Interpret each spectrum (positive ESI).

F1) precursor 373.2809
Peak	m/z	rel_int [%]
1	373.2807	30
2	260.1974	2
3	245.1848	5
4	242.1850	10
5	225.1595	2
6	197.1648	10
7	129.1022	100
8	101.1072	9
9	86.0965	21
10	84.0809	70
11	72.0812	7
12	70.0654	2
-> [M+H]+ of C18H36N4O4; a weak lead is Leu-Lys-Leu, CC(C)CC(N)C(=O)NC(CCCCN)C(=O)NC(CC(C)C)C(=O)O or something close to it. Likely class: Polypeptides. (p = 0.52). Eluted at 1.6 min.
Assigned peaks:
- 72.0812: C4H10N+
- 84.0809: C5H10N+
- 86.0965: C5H12N+
- 101.1072: C5H13N2+
- 129.1022: C6H13N2O+
- 197.1648: C11H21N2O+
- 245.1848: C12H25N2O3+
- 373.2807: C18H37N4O4+ (precursor)

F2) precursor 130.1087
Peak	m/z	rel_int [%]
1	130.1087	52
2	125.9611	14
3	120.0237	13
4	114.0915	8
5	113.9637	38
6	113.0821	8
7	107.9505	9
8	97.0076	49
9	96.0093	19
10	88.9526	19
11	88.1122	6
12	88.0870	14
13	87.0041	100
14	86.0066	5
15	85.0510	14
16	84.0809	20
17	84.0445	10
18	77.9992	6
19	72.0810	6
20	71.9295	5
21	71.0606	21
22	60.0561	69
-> C4H12N5+; most likely C4H11N5 as [M+H]+. No structure assigned. Some main peaks are unassigned, so the spectrum may be mixed. Eluted at 1.6 min.

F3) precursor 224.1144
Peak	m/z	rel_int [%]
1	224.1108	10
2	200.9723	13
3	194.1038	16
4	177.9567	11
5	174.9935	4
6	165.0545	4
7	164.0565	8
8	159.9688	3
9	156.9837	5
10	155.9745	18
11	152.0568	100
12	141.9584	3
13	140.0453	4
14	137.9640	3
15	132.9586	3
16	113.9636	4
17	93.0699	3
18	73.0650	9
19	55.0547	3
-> Losses from the precursor: CH2O to 194.1038. Low-mass fragments fit 164.0565 C6H6N5O+, 73.0650 C4H9O+. Ranked ion formulas (unconfirmed): C9H14N5O2+ (score 0.20, explains 49%). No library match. Eluted at 1.4 min.

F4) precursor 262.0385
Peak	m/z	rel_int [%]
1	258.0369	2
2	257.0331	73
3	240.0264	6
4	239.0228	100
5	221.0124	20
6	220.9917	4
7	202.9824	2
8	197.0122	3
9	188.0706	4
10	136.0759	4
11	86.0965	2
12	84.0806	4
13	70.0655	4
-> Reads as metal adduct ion. (p = 0.54). Eluted at 1.5 min.

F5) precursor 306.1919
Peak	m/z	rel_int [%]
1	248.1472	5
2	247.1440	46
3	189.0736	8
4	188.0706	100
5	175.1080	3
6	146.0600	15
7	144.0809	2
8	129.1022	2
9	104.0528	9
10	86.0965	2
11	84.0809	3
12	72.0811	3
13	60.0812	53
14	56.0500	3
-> Low-mass fragments fit 60.0812 C3H10N+. No formula scored well. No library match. Eluted at 1.4 min.

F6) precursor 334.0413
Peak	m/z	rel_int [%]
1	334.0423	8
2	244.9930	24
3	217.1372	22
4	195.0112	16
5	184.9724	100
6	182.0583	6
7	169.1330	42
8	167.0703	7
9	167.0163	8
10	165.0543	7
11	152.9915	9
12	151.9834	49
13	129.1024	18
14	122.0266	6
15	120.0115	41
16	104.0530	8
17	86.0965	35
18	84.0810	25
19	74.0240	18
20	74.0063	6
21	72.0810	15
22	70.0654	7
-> C12H16NO6S2+; most likely C12H15NO6S2 as [M+H]+. No structure assigned. (p = 0.78). Eluted at 1.3 min.
Assigned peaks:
- 70.0654: C4H8N+
- 72.0810: C4H10N+
- 74.0063: C2H4NS+
- 74.0240: C2H4NO2+
- 84.0810: C5H10N+
- 86.0965: C5H12N+
- 104.0530: C4H10NS+
- 120.0115: C3H6NO2S+
- 122.0266: C3H8NO2S+
- 151.9834: C3H6NO2S2+
- 165.0543: C9H9O3+
- 167.0163: C8H7O2S+
- 167.0703: C9H11O3+
- 184.9724: C7H5O2S2+
- 195.0112: C9H7O3S+
- 244.9930: C9H9O4S2+
- 334.0423: C12H16NO6S2+ (precursor)
Possible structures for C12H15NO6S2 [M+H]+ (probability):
- 16% NC(CSSC(Cc1ccc(O)c(O)c1)C(=O)O)C(=O)O (in silico)
- 84% not listed

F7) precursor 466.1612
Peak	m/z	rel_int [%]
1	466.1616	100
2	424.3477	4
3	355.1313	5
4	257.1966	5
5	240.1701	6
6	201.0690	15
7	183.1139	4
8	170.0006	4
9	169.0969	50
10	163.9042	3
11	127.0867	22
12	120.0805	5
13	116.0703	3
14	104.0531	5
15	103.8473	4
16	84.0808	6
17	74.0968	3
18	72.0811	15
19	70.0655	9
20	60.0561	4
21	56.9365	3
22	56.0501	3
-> Low-mass fragments fit 127.0867 C6H11N2O+, 120.0805 C8H10N+, 116.0703 C5H10NO2+, 84.0808 C5H10N+, 74.0968 C4H12N+, 72.0811 C4H10N+, 70.0655 C4H8N+, 56.0501 C3H6N+. Commonly read as 70.0655 (proline immonium), though other structures fit. Ranked ion formulas (unconfirmed): C19H29N3NaO7S+ (score 0.13, explains 82%). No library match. Eluted at 1.5 min.

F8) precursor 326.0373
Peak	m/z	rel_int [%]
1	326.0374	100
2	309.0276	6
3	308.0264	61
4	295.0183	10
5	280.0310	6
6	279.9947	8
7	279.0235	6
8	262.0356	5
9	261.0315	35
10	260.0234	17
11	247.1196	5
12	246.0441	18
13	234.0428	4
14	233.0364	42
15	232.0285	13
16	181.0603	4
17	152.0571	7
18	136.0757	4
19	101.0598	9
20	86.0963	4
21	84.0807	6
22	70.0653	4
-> [M+H]+ of C11H11N5O3S2, probably Urothion, CSc1c(C(O)CO)sc2nc3nc(N)[nH]c(=O)c3nc12. (p = 0.76). Eluted at 1.5 min.
Assigned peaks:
- 70.0653: C4H8N+
- 101.0598: C5H9O2+
- 136.0757: C8H10NO+
- 152.0571: C5H6N5O+
- 181.0603: C8H9N2O3+
- 232.0285: C9H6N5OS+
- 233.0364: C9H7N5OS+•
- 246.0441: C10H8N5OS+
- 260.0234: C10H6N5O2S+
- 261.0315: C10H7N5O2S+•
- 279.0235: C10H9N5OS2+•
- 279.9947: C9H6N5O2S2+
- 280.0310: C10H10N5OS2+
- 295.0183: C10H9N5O2S2+•
- 308.0264: C11H10N5O2S2+
- 326.0374: C11H12N5O3S2+ (precursor)
Possible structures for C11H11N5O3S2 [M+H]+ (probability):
- 76% Urothion, CSc1c(C(O)CO)sc2nc3nc(N)[nH]c(=O)c3nc12
- 24% not listed

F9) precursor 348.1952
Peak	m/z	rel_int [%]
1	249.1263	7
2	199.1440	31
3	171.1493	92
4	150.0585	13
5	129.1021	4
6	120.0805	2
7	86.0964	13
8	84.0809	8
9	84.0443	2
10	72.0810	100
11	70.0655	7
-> [M+H]+ of C15H29N3O4S; a weak lead is Val-Val-Met, CSCCC(NC(=O)C(NC(=O)C(N)C(C)C)C(C)C)C(=O)O or something close to it. (p = 0.55). Eluted at 1.6 min.
Assigned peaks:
- 70.0655: C4H8N+
- 72.0810: C4H10N+
- 84.0809: C5H10N+
- 86.0964: C5H12N+
- 129.1021: C6H13N2O+
- 150.0585: C5H12NO2S+
- 171.1493: C9H19N2O+
- 199.1440: C10H19N2O2+
- 249.1263: C10H21N2O3S+
Possible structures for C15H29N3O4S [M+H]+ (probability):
- 55% Val-Val-Met, CSCCC(NC(=O)C(NC(=O)C(N)C(C)C)C(C)C)C(=O)O
- 45% not listed

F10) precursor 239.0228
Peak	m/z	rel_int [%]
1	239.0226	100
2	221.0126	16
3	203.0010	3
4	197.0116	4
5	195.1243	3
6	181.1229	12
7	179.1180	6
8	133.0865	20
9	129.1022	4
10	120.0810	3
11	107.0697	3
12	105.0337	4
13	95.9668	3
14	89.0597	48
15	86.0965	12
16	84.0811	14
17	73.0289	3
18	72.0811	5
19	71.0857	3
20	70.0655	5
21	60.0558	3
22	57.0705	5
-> Losses from the precursor: H2O to 221.0126. Low-mass fragments fit 89.0597 C4H9O2+, 73.0289 C3H5O2+, 71.0857 C5H11+, 57.0705 C4H9+. Commonly read as 89.0597 (polyethylene glycol unit), though other structures fit. No formula scored well. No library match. Eluted at 1.5 min.

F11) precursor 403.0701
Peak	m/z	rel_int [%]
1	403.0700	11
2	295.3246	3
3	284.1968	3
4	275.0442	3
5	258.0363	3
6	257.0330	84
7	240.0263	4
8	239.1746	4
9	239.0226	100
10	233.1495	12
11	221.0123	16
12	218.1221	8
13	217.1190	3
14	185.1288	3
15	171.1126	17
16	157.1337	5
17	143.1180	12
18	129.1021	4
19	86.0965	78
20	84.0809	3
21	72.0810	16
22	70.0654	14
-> Low-mass fragments fit 143.1180 C7H15N2O+, 86.0965 C5H12N+, 72.0810 C4H10N+, 70.0654 C4H8N+. Commonly read as 86.0965 (leucine or isoleucine immonium), though other structures fit. No formula scored well. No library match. Eluted at 1.5 min.

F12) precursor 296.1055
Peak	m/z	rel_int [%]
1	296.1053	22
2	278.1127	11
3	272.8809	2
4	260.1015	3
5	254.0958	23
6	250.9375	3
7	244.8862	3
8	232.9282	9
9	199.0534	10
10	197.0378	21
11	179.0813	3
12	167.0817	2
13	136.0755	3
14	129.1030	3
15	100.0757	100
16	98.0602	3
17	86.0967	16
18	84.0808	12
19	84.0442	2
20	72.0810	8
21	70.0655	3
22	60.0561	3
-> Losses from the precursor: C2H2O to 254.0958. Low-mass fragments fit 100.0757 C5H10NO+, 86.0967 C5H12N+, 84.0808 C5H10N+, 72.0810 C4H10N+. Commonly read as 86.0967 (leucine or isoleucine immonium), though other structures fit. Ranked ion formulas (unconfirmed): C13H18N3O3S+ (score 0.46, explains 77%); C21H14NO+ (score 0.10, explains 66%). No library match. Eluted at 1.6 min.

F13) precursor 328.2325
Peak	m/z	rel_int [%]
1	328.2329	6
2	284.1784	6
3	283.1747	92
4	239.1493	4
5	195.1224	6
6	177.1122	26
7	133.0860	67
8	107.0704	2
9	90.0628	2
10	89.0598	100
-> Tentatively CCOCCOCCOCCOCCOCCOCCO (C14H30O7, [M+NH4]+). (p = 0.63). Eluted at 1.7 min.
Assigned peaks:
- 89.0598: C4H9O2+
- 133.0860: C6H13O3+
- 177.1122: C8H17O4+
- 195.1224: C8H19O5+
- 239.1493: C10H23O6+
- 283.1747: C12H27O7+
- 328.2329: C14H34NO7+ (precursor)
Possible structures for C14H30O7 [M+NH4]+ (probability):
- 63% CCOCCOCCOCCOCCOCCOCCO
- 37% not listed

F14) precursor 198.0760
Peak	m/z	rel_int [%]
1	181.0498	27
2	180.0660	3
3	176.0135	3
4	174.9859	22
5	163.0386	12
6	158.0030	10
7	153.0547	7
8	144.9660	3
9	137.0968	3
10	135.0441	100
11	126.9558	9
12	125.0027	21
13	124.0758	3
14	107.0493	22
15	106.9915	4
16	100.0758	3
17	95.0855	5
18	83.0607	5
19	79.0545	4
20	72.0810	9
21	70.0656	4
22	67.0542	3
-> Ion formula probably C9H12NO4+. (p = 0.78). Eluted at 1.5 min.
Assigned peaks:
- 95.0855: C7H11+
- 107.0493: C7H7O+
- 135.0441: C8H7O2+
- 153.0547: C8H9O3+
- 163.0386: C9H7O3+
- 181.0498: C9H9O4+

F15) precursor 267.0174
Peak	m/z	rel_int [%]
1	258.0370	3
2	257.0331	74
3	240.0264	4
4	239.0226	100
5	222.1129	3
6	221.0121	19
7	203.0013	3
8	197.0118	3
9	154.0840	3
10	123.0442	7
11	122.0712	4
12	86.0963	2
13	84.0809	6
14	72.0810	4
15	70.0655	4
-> Losses from the precursor: CO to 239.0226, CH2O2 to 221.0121. Low-mass fragments fit 123.0442 C7H7O2+. No formula scored well. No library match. Eluted at 1.5 min.

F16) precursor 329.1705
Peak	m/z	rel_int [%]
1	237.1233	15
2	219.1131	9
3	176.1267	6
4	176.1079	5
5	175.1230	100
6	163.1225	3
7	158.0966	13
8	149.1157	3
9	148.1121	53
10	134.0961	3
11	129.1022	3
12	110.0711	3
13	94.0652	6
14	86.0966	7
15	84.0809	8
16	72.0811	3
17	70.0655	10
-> C15H25N2O6+; most likely C15H24N2O6 as [M+H]+. No structure assigned. (p = 0.86). Eluted at 1.3 min.
Assigned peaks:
- 70.0655: C4H8N+
- 84.0809: C5H10N+
- 86.0966: C5H12N+
- 94.0652: C6H8N+
- 148.1121: C10H14N+
- 158.0966: C11H12N+
- 175.1230: C11H15N2+
- 176.1079: C11H14NO+
- 219.1131: C12H15N2O2+
- 237.1233: C12H17N2O3+
Possible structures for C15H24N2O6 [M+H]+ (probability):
- 15% NC(CCCCn1c(C=O)ccc1CO)C(=O)OCC(O)CO (in silico)
- 85% not listed

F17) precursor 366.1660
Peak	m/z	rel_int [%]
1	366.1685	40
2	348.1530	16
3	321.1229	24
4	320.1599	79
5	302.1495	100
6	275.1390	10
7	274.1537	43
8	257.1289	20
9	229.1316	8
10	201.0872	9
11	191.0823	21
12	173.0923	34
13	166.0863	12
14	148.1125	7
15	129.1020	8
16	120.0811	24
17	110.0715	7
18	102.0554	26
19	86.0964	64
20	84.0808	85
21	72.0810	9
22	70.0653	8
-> [M+H]+ of C17H23N3O6; a weak lead is Glu-Ala-Phe, CC(NC(=O)C(N)CCC(=O)O)C(=O)NC(Cc1ccccc1)C(=O)O or something close to it. (p = 0.50). Eluted at 1.7 min.
Assigned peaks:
- 70.0653: C4H8N+
- 72.0810: C4H10N+
- 84.0808: C5H10N+
- 86.0964: C5H12N+
- 102.0554: C4H8NO2+
- 110.0715: C5H8N3+
- 120.0811: C8H10N+
- 129.1020: C6H13N2O+
- 148.1125: C10H14N+
- 166.0863: C9H12NO2+
- 173.0923: C7H13N2O3+
- 191.0823: C10H11N2O2+
- 201.0872: C8H13N2O4+
- 257.1289: C15H17N2O2+
- 275.1390: C15H19N2O3+
- 302.1495: C16H20N3O3+
- 320.1599: C16H22N3O4+
- 366.1685: C17H24N3O6+ (precursor)

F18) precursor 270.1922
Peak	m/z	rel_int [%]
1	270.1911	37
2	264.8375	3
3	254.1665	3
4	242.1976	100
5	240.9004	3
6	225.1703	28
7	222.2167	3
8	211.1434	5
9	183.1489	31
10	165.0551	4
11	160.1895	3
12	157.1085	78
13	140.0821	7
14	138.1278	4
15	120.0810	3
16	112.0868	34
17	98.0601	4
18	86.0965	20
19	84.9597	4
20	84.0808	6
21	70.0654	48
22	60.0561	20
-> [M+H]+ of C12H23N5O2; a weak lead is cyclo(L-Leu-Arg), CC(C)CC1NC(=O)C(CCCNC(=N)N)NC1=O or something close to it. Likely class: Carboxylic acids and derivatives. (p = 0.51). Eluted at 1.6 min.
Assigned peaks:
- 70.0654: C4H8N+
- 84.0808: C5H10N+
- 86.0965: C5H12N+
- 112.0868: C5H10N3+
- 138.1278: C9H16N+
- 140.0821: C6H10N3O+
- 157.1085: C6H13N4O+
- 183.1489: C10H19N2O+
- 211.1434: C11H19N2O2+
- 225.1703: C11H21N4O+
- 242.1976: C11H24N5O+
- 270.1911: C12H24N5O2+ (precursor)
Possible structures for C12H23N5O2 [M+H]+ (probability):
- 51% cyclo(L-Leu-Arg), CC(C)CC1NC(=O)C(CCCNC(=N)N)NC1=O
- 5% CCC(C)C1NC(=O)C(CCCNC(=N)N)NC1=O (in silico)
- 44% not listed

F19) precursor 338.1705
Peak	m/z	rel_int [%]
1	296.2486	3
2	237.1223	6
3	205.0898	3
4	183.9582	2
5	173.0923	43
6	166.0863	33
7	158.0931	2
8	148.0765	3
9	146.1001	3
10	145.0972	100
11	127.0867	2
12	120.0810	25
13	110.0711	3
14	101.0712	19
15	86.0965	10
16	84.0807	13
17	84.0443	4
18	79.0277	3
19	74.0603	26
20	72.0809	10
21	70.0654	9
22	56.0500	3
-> [M+H]+ of C16H23N3O5; a weak lead is Thr-Ala-Phe, CC(NC(=O)C(N)C(C)O)C(=O)NC(Cc1ccccc1)C(=O)O or something close to it. (p = 0.52). Eluted at 1.6 min.
Assigned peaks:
- 70.0654: C4H8N+
- 72.0809: C4H10N+
- 74.0603: C3H8NO+
- 84.0443: C4H6NO+
- 84.0807: C5H10N+
- 86.0965: C5H12N+
- 101.0712: C4H9N2O+
- 120.0810: C8H10N+
- 145.0972: C6H13N2O2+
- 166.0863: C9H12NO2+
- 173.0923: C7H13N2O3+
- 237.1223: C12H17N2O3+
Possible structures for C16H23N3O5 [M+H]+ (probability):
- 27% Thr-Ala-Phe, CC(NC(=O)C(N)C(C)O)C(=O)NC(Cc1ccccc1)C(=O)O
- 5% Ala-Thr-Phe, CC(N)C(=O)NC(C(=O)NC(Cc1ccccc1)C(=O)O)C(C)O
- 68% not listed

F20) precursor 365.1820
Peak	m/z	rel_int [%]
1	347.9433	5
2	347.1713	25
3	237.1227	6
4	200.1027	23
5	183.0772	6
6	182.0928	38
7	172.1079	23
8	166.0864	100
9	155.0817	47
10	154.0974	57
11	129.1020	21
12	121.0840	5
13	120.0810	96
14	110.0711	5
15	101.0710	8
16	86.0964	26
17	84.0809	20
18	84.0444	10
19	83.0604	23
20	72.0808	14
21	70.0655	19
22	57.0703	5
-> Likely Gln-Ala-Phe, CC(NC(=O)C(N)CCC(N)=O)C(=O)NC(Cc1ccccc1)C(=O)O or a close isomer (C17H24N4O5, [M+H]+). Likely class: Polypeptides. (p = 0.74). Eluted at 1.4 min.
Assigned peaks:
- 57.0703: C4H9+
- 70.0655: C4H8N+
- 72.0808: C4H10N+
- 83.0604: C4H7N2+
- 84.0444: C4H6NO+
- 84.0809: C5H10N+
- 86.0964: C5H12N+
- 101.0710: C4H9N2O+
- 110.0711: C5H8N3+
- 120.0810: C8H10N+
- 129.1020: C6H13N2O+
- 154.0974: C7H12N3O+
- 155.0817: C7H11N2O2+
- 166.0864: C9H12NO2+
- 172.1079: C7H14N3O2+
- 182.0928: C8H12N3O2+
- 183.0772: C8H11N2O3+
- 200.1027: C8H14N3O3+
- 237.1227: C12H17N2O3+
- 347.1713: C17H23N4O4+
Possible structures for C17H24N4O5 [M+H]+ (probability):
- 74% Gln-Ala-Phe, CC(NC(=O)C(N)CCC(N)=O)C(=O)NC(Cc1ccccc1)C(=O)O
- 26% not listed

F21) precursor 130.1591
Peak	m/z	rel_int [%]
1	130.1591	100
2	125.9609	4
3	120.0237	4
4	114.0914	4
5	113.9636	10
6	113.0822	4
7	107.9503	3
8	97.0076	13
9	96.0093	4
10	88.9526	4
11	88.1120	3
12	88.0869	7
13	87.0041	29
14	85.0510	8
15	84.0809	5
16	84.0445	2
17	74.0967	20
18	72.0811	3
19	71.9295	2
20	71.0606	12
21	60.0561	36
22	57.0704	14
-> Ion formula probably C8H20N+. Eluted at 1.3 min.

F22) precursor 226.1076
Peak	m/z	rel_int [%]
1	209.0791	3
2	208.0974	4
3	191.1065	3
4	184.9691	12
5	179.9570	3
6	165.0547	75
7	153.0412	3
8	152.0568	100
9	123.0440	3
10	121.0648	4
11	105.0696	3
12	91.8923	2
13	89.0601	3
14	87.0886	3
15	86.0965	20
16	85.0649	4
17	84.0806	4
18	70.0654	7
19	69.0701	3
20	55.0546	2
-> Ion formula probably C11H16NO4+. This scan alone may not settle the call. Some main peaks are unassigned, so the spectrum may be mixed. Eluted at 1.5 min.

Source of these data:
Organism: Homo sapiens
MS platform: Q Exactive
Study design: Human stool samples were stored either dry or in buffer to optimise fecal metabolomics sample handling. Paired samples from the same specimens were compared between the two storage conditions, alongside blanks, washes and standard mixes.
Run details: method: C18 RP UHPLC positive, Q Exactive; treatment: stored in buffer; material: stool
Title: Neurogerm Core buffer-stored samples.
